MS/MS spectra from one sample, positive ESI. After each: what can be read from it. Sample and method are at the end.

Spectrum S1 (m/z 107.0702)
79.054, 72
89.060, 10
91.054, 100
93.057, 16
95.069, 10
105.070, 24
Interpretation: The ion is C4H11O3+. Some main peaks are unassigned, so the spectrum may be mixed. Eluted at 8.5 min.

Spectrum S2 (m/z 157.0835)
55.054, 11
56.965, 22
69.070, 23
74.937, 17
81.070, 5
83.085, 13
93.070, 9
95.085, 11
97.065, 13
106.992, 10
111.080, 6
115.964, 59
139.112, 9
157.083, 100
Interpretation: Ion formula probably C6H14NaO3+. This ion alone may not settle the call. Eluted at 8.6 min.

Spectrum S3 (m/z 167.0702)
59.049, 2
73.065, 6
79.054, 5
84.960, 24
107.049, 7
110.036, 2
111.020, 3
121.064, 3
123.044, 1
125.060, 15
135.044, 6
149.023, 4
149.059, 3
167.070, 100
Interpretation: The ion is C9H11O3+. May be an in-source fragment. (p = 1.00). Eluted at 8.6 min.
Assigned peaks: 167.070 C9H11O3+ (precursor); 149.059 C9H9O2+ loss of H2O; 135.044 C8H7O2+ loss of CH4O; 125.060 C7H9O2+ loss of C2H2O; 123.044 C7H7O2+ loss of C2H4O; 121.064 C8H9O+ loss of CH2O2; 107.049 C7H7O+ loss of C2H4O2; 79.054 C6H7+ loss of C3H4O3; 59.049 C3H7O+

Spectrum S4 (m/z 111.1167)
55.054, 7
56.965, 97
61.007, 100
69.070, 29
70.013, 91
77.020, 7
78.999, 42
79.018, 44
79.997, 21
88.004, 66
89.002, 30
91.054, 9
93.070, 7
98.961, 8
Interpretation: Ion formula probably C8H15+. May be an in-source fragment. Some main peaks are unassigned, so the spectrum may be mixed. Eluted at 8.6 min.

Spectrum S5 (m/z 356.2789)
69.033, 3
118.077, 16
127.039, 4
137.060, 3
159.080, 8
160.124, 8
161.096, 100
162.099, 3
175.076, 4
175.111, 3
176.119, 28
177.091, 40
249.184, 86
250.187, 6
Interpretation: [M+NH4]+ of C20H34O4; best candidate, uncertain: 1,4-bis(2-tert-butylperoxypropan-2-yl)benzene, CC(C)(C)OOC(C)(C)c1ccc(C(C)(C)OOC(C)(C)C)cc1. (p = 0.57). Eluted at 8.3 min.
Structure candidates for C20H34O4 [M+NH4]+, most likely first: 57% 1,4-bis(2-tert-butylperoxypropan-2-yl)benzene, CC(C)(C)OOC(C)(C)c1ccc(C(C)(C)OOC(C)(C)C)cc1; 43% something else
Assigned peaks: 177.091 C11H13O2+; 176.119 C12H16O+•; 161.096 C11H13O+; 159.080 C11H11O+; 118.077 C9H10+•

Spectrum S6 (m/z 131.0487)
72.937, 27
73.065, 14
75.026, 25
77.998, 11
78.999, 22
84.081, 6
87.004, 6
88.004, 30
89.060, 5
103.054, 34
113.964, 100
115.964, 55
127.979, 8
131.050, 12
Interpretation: The ion is C9H7O+. This scan alone may not settle the call. Some main peaks are unassigned, so the spectrum may be mixed. Eluted at 8.6 min.

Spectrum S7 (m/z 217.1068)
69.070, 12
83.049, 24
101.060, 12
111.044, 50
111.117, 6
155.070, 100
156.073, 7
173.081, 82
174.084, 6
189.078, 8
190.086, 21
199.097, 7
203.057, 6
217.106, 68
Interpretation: [M+H]+ of C10H16O5; best candidate, uncertain: Lactone G (AA-DEG), O=C1CCCCC(=O)OCCOCCO1. (p = 0.61). Eluted at 8.6 min.
Structure candidates for C10H16O5 [M+H]+, most likely first: 61% Lactone G (AA-DEG), O=C1CCCCC(=O)OCCOCCO1; 39% something else
Assigned peaks: 217.106 C10H17O5+ (precursor); 199.097 C10H15O4+ loss of H2O; 173.081 C8H13O4+ loss of C2H4O; 155.070 C8H11O3+ loss of C2H6O2; 111.117 C8H15+; 111.044 C6H7O2+; 101.060 C5H9O2+; 83.049 C5H7O+; 69.070 C5H9+

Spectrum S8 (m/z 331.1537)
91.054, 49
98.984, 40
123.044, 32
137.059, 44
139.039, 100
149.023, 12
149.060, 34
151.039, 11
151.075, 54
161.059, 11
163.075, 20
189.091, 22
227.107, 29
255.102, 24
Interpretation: Likely formula C19H22O5 ([M+H]+, ion C19H23O5+). (p = 0.88). Eluted at 8.2 min.
Assigned peaks: 255.102 C16H15O3+ loss of C3H8O2; 227.107 C15H15O2+; 189.091 C12H13O2+; 163.075 C10H11O2+; 161.059 C10H9O2+; 151.075 C9H11O2+; 151.039 C8H7O3+; 149.060 C9H9O2+; 149.023 C8H5O3+; 139.039 C7H7O3+; 137.059 C8H9O2+; 123.044 C7H7O2+; 91.054 C7H7+

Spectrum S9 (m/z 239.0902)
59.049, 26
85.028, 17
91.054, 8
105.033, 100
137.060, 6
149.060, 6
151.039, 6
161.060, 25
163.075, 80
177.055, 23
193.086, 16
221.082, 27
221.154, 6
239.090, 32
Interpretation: Likely formula C12H14O5 ([M+H]+, ion C12H15O5+). This scan alone may not settle the call. (p = 0.74). Eluted at 8.4 min.
Assigned peaks: 239.090 C12H15O5+ (precursor); 221.082 C12H13O4+ loss of H2O; 193.086 C11H13O3+ loss of CH2O2; 177.055 C10H9O3+ loss of C2H6O2; 163.075 C10H11O2+ loss of C2H4O3; 161.060 C10H9O2+ loss of C2H6O3; 151.039 C8H7O3+ loss of C4H8O2; 149.060 C9H9O2+ loss of C3H6O3; 137.060 C8H9O2+; 105.033 C7H5O+; 91.054 C7H7+; 85.028 C4H5O2+; 59.049 C3H7O+

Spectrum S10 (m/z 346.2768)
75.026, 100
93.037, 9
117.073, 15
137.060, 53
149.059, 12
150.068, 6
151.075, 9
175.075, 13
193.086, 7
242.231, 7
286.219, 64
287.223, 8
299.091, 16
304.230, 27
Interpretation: Neutral losses: C3H6 to 304.230. Tentative formulas, best first: C19H40NO2S+ (75% of fragment height). Eluted at 8.3 min.

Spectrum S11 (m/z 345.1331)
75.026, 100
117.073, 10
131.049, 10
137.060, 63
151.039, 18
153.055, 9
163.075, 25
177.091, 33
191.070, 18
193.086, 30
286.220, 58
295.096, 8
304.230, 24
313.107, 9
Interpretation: Likely formula C19H20O6 ([M+H]+, ion C19H21O6+). This scan alone may not settle the call. (p = 0.73). Eluted at 8.5 min.
Assigned peaks: 313.107 C18H17O5+ loss of CH4O; 295.096 C18H15O4+ loss of CH6O2; 193.086 C11H13O3+; 191.070 C11H11O3+; 177.091 C11H13O2+; 163.075 C10H11O2+; 153.055 C8H9O3+; 151.039 C8H7O3+; 137.060 C8H9O2+; 131.049 C9H7O+

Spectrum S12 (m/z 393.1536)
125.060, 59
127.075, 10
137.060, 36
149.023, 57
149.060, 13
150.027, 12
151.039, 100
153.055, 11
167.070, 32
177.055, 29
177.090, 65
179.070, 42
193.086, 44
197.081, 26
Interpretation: Ion formula probably C20H25O8+. (p = 0.75). Eluted at 8.3 min.
Assigned peaks: 197.081 C10H13O4+; 193.086 C11H13O3+; 179.070 C10H11O3+; 177.090 C11H13O2+; 177.055 C10H9O3+; 167.070 C9H11O3+; 153.055 C8H9O3+; 151.039 C8H7O3+; 149.060 C9H9O2+; 149.023 C8H5O3+; 137.060 C8H9O2+; 127.075 C7H11O2+; 125.060 C7H9O2+

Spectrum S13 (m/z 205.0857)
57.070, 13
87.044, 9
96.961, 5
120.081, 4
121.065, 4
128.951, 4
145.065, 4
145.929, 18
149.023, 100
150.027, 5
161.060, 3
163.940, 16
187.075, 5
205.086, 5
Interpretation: [M+H-H2O]+ of C12H14O4; best candidate, uncertain: Monobutyl phthalate, CCCCOC(=O)c1ccccc1C(=O)O. (p = 0.63). Eluted at 8.4 min.
Structure candidates for C12H14O4 [M+H-H2O]+, most likely first: 63% Monobutyl phthalate, CCCCOC(=O)c1ccccc1C(=O)O; 37% something else
Assigned peaks: 205.086 C12H13O3+ (precursor); 187.075 C12H11O2+ loss of H2O; 149.023 C8H5O3+ loss of C4H8; 145.065 C10H9O+ loss of C2H4O2; 121.065 C8H9O+ loss of C4H4O2; 87.044 C4H7O2+; 57.070 C4H9+

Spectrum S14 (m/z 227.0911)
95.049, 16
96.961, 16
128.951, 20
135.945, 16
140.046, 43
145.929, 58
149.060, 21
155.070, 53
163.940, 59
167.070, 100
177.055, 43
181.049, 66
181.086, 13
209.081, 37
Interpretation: Likely formula C11H14O5 ([M+H]+, ion C11H15O5+). (p = 0.88). Eluted at 8.6 min.
Assigned peaks: 209.081 C11H13O4+ loss of H2O; 181.086 C10H13O3+ loss of CH2O2; 181.049 C9H9O4+ loss of C2H6O; 177.055 C10H9O3+ loss of CH6O2; 167.070 C9H11O3+ loss of C2H4O2; 155.070 C8H11O3+ loss of C3H4O2; 149.060 C9H9O2+ loss of C2H6O3; 140.046 C7H8O3+•; 95.049 C6H7O+

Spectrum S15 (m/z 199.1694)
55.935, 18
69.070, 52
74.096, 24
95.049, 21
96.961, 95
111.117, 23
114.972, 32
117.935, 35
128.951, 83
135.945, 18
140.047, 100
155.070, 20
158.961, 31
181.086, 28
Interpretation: Likely formula C12H22O2 ([M+H]+, ion C12H23O2+). Some main peaks are unassigned, so the spectrum may be mixed. Eluted at 8.4 min.

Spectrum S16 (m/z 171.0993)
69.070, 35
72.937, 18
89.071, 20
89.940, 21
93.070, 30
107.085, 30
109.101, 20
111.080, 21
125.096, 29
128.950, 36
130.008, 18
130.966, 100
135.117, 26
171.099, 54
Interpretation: Low-mass fragments fit 107.085 C8H11+. Eluted at 8.6 min.

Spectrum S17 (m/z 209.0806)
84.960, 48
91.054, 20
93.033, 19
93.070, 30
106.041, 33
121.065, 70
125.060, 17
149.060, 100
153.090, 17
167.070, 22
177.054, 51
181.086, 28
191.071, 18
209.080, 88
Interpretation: The ion is C11H13O4+. This scan alone may not settle the call. (p = 0.98). Eluted at 8.3 min.
Assigned peaks: 209.080 C11H13O4+ (precursor); 191.071 C11H11O3+ loss of H2O; 181.086 C10H13O3+ loss of CO; 177.054 C10H9O3+ loss of CH4O; 167.070 C9H11O3+ loss of C2H2O; 153.090 C9H13O2+ loss of C2O2; 149.060 C9H9O2+ loss of C2H4O2; 125.060 C7H9O2+ loss of C4H4O2; 121.065 C8H9O+ loss of C3H4O3; 106.041 C7H6O+•; 93.070 C7H9+; 93.033 C6H5O+; 91.054 C7H7+

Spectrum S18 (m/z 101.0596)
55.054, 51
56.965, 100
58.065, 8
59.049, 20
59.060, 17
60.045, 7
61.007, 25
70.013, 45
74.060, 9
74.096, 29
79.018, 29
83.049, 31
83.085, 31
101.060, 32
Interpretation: Likely formula C5H8O2 ([M+H]+, ion C5H9O2+). Some main peaks are unassigned, so the spectrum may be mixed. Eluted at 8.5 min.

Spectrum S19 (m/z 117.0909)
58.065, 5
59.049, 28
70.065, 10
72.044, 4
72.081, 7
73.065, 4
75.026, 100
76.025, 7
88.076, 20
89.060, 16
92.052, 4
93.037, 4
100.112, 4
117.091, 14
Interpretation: Neutral losses: C2H4 to 89.060. Low-mass fragments fit 89.060 C4H9O2+, 88.076 C4H10NO+, 72.081 C4H10N+, 70.065 C4H8N+, 59.049 C3H7O+. Often a marker: 89.060 (polyethylene glycol unit); isomers are possible. Eluted at 8.5 min.

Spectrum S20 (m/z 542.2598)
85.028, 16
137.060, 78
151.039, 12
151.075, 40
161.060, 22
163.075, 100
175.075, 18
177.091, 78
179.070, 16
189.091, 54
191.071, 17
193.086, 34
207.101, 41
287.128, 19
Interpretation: Likely formula C26H36O11 ([M+NH4]+, ion C26H40NO11+). (p = 0.79). Eluted at 8.3 min.
Structure candidates for C26H36O11 [M+NH4]+, most likely first: 14% Secoisolariciresinol monoglucoside, COc1cc(CC(CO)C(COC2OC(CO)C(O)C(O)C2O)Cc2ccc(O)c(OC)c2)ccc1O; 7% COc1cc(CCC(OC2OC(CO)C(O)C(O)C2O)C(O)CCCc2ccc(O)c(O)c2)ccc1O; 7% COc1cc(C(O)C(CO)Oc2ccc(CCCO)cc2CO)ccc1OC1OC(C)C(O)C(O)C1O; 6% COc1cc(CC(CO)C(CO)Cc2ccc(OC3OC(CO)C(O)C(O)C3O)c(OC)c2)ccc1O; 66% something else
Assigned peaks: 287.128 C17H19O4+; 207.101 C12H15O3+; 193.086 C11H13O3+; 191.071 C11H11O3+; 189.091 C12H13O2+; 179.070 C10H11O3+; 177.091 C11H13O2+; 175.075 C11H11O2+; 163.075 C10H11O2+; 161.060 C10H9O2+; 151.075 C9H11O2+; 151.039 C8H7O3+; 137.060 C8H9O2+; 85.028 C4H5O2+

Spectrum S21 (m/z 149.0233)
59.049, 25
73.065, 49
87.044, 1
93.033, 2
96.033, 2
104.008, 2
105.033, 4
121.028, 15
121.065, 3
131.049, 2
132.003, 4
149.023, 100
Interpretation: Ion formula probably C8H5O3+. This scan alone may not settle the call. Eluted at 8.5 min.

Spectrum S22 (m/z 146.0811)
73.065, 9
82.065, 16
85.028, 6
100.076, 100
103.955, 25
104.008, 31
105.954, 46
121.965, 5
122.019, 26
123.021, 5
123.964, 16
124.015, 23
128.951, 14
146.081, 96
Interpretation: Likely formula C6H11NO3 ([M+H]+, ion C6H12NO3+). Eluted at 8.3 min.

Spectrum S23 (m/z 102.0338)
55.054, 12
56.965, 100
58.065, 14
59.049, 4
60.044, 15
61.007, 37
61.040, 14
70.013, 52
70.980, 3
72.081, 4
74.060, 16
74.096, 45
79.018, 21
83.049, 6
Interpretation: Unassigned. Eluted at 8.5 min.

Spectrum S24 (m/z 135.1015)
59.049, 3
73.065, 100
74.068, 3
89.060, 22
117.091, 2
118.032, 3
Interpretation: Likely 2-(2-Ethoxyethoxy)ethanol, CCOCCOCCO (C6H14O3, [M+H]+). Class: Organooxygen compounds. (p = 0.80). Eluted at 8.4 min.
Structure candidates for C6H14O3 [M+H]+, most likely first: 80% 2-(2-Ethoxyethoxy)ethanol, CCOCCOCCO; 20% something else
Assigned peaks: 89.060 C4H9O2+ loss of C2H6O; 73.065 C4H9O+ loss of C2H6O2

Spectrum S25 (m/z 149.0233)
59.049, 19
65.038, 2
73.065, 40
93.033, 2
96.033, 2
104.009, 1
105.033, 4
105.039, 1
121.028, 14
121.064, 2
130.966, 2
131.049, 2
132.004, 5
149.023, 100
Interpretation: Ion formula probably C8H5O3+. This scan alone may not settle the call. Eluted at 8.4 min.

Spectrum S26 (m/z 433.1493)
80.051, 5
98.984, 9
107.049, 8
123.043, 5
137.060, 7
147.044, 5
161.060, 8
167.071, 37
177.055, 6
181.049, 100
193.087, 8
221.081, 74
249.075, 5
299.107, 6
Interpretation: Ion formula probably C22H25O9+. (p = 0.77). Eluted at 8.5 min.
Assigned peaks: 299.107 C21H15O2+; 249.075 C13H13O5+; 221.081 C12H13O4+; 193.087 C11H13O3+; 181.049 C9H9O4+; 177.055 C10H9O3+; 167.071 C9H11O3+; 161.060 C10H9O2+; 147.044 C9H7O2+; 137.060 C8H9O2+; 123.043 C7H7O2+; 107.049 C7H7O+

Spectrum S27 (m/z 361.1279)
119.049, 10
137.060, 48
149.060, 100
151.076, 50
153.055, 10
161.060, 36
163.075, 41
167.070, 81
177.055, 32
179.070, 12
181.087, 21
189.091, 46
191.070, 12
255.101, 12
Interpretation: Likely formula C19H20O7 ([M+H]+, ion C19H21O7+). (p = 0.81). Eluted at 8.5 min.
Assigned peaks: 255.101 C16H15O3+; 191.070 C11H11O3+; 189.091 C12H13O2+; 181.087 C10H13O3+; 179.070 C10H11O3+; 177.055 C10H9O3+; 167.070 C9H11O3+; 163.075 C10H11O2+; 161.060 C10H9O2+; 153.055 C8H9O3+; 151.076 C9H11O2+; 149.060 C9H9O2+; 137.060 C8H9O2+; 119.049 C8H7O+

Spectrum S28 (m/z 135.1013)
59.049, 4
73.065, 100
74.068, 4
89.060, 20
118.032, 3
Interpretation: Likely 2-(2-Ethoxyethoxy)ethanol, CCOCCOCCO (C6H14O3, [M+H]+). Class: Organooxygen compounds. (p = 0.80). Eluted at 8.6 min.
Structure candidates for C6H14O3 [M+H]+, most likely first: 80% 2-(2-Ethoxyethoxy)ethanol, CCOCCOCCO; 20% something else
Assigned peaks: 89.060 C4H9O2+ loss of C2H6O; 73.065 C4H9O+ loss of C2H6O2

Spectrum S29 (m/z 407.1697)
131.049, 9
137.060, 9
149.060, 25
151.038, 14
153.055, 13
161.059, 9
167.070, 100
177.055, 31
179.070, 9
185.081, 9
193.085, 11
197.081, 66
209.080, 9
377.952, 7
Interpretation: Likely formula C21H26O8 ([M+H]+, ion C21H27O8+). (p = 0.74). Eluted at 8.6 min.
Assigned peaks: 209.080 C11H13O4+; 197.081 C10H13O4+; 193.085 C11H13O3+; 185.081 C9H13O4+; 179.070 C10H11O3+; 177.055 C10H9O3+; 167.070 C9H11O3+; 161.059 C10H9O2+; 153.055 C8H9O3+; 151.038 C8H7O3+; 149.060 C9H9O2+; 137.060 C8H9O2+; 131.049 C9H7O+

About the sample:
Organisms in the study include: Bacteria, Fungi
Acquired on: Q Exactive Plus
Study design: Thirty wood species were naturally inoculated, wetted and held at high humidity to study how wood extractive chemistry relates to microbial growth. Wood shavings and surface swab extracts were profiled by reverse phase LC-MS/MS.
Run details: method: reverse phase LC-MS/MS, Q Exactive Plus; extract: 50% methanol soak; material: wood shavings extract
Study: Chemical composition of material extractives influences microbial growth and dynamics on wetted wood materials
Tags: metabolomics, built environment, wood
Repository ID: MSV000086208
